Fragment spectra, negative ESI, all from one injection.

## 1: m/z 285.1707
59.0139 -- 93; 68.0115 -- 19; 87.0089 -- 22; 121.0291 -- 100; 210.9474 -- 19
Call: Assigned ions: 121.0291 C7H5O2-, 87.0089 C3H3O3-, 59.0139 C2H3O2-. Ion formula probably C15H25O5-. Estimated probability 0.80. The spectrum may be mixed. Retention time: 19.3 min. Collision energy 30.

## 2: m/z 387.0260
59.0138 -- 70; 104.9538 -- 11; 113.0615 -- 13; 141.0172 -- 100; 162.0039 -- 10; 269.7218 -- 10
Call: Likely salt cluster ion: C10H15O10Na4-. This scan alone may not settle the call. Estimated probability 0.81. The spectrum may be mixed. Retention time: 19.3 min. Collision energy 30.

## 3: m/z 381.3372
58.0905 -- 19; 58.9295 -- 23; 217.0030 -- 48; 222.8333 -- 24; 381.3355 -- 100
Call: Ion formula probably C24H45O3-. Possibly formed in the source. Much of the strong signal is not assigned to this ion. The spectrum may be mixed. Retention time: 19.3 min. Collision energy 30.

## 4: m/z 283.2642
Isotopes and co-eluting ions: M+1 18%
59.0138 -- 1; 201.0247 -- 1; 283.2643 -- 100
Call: Composition C18H35O2-; not identified further. Retention time: 19.4 min. Collision energy 30.

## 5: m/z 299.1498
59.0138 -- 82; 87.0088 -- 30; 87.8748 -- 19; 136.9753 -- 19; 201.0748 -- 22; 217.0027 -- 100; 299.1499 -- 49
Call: Composition C15H23O6-; not identified further. This ion alone may not settle the call. The spectrum may be mixed. Retention time: 19.4 min. Collision energy 30.

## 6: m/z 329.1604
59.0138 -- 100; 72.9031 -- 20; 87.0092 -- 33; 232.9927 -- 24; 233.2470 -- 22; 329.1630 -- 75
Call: Tentative formulas, best first: C16H25O7- (53% of fragment height). Under C16H25O7-: main product ions: 87.0092 C3H3O3-, 59.0138 C2H3O2-. The spectrum may be mixed. Retention time: 19.4 min. Collision energy 30.

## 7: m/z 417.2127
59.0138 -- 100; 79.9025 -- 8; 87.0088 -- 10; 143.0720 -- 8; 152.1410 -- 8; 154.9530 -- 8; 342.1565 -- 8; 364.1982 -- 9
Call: Ion formula probably C20H33O9-. This scan alone may not settle the call. Estimated probability 0.83. The spectrum may be mixed. Retention time: 19.4 min. Collision energy 30.

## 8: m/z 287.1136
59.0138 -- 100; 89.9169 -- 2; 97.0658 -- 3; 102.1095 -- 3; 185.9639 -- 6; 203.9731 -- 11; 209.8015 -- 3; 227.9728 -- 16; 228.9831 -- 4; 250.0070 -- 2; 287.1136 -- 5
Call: Ion formula probably C13H19O7-. This ion alone may not settle the call. Estimated probability 0.52. The spectrum may be mixed. Retention time: 19.4 min. Collision energy 30.

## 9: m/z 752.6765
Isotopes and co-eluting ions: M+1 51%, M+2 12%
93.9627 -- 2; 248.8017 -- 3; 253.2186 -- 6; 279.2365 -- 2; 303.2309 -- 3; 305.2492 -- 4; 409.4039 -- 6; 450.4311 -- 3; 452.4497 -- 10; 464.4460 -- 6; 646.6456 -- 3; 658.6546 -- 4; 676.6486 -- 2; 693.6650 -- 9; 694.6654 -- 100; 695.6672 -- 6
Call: Ion formula probably C46H90NO6-. This ion alone may not settle the call. Retention time: 19.4 min. Collision energy 30.

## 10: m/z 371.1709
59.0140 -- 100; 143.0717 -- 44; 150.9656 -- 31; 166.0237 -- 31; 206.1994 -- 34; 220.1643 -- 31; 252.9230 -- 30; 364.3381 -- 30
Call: Composition C18H27O8-; not identified further. This scan alone may not settle the call. Much of the strong signal is not assigned to this ion. The spectrum may be mixed. Retention time: 19.4 min. Collision energy 30.

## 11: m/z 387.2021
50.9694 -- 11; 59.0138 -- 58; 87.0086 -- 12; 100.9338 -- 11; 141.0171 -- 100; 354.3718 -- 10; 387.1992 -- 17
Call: Ion formula probably C19H31O8-. This ion alone may not settle the call. Much of the strong signal is not assigned to this ion. The spectrum may be mixed. Retention time: 19.4 min. Collision energy 30.

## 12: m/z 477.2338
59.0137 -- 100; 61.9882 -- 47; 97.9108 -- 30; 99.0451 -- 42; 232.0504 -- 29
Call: Ion formula probably C22H37O11-. This scan alone may not settle the call. Estimated probability 0.86. The spectrum may be mixed. Retention time: 19.4 min. Collision energy 30.

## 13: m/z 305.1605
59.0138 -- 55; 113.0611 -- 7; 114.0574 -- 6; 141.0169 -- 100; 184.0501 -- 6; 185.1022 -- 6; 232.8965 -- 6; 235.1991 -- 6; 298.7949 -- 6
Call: Ion formula probably C14H25O7-. This scan alone may not settle the call. Much of the strong signal is not assigned to this ion. The spectrum may be mixed. Retention time: 19.4 min. Collision energy 30.

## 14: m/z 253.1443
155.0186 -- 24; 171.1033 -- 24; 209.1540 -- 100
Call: Precursor loses CO2 to 209.1540. Fragment formulas: 209.1540 C13H21O2-, 171.1033 C9H15O3-. Likely formula C14H22O4 ([M-H]-, ion C14H21O4-). Estimated probability 0.82. The spectrum may be mixed. Retention time: 19.4 min. Collision energy 30.
Ranked candidates for C14H22O4 [M-H]-: C=C1C(=O)OC(CCCCCCCC)C1C(=O)O 26% | 4-methyl-2-octyl-5-oxo-2H-furan-3-carboxylic acid, CCCCCCCCC1OC(=O)C(C)=C1C(=O)O 5% | other 69%

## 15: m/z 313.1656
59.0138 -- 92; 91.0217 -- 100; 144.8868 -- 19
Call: Ion formula probably C16H25O6-. This scan alone may not settle the call. The spectrum may be mixed. Retention time: 19.4 min. Collision energy 30.

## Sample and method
Organism or sample type: Caenorhabditis elegans
Mass spectrometer: Thermo Orbitrap ID-X Tribrid
Preparation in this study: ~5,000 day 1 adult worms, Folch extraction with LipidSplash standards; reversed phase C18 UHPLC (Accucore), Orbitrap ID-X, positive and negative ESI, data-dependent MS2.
Genotype: osm-8(dr170) mutant
Time: day 1 adult
Material: whole worms (day 1 adults)
Method: negative mode lipidomics, C18
Medium: NGM plates with OP50, 51 mM NaCl
Project: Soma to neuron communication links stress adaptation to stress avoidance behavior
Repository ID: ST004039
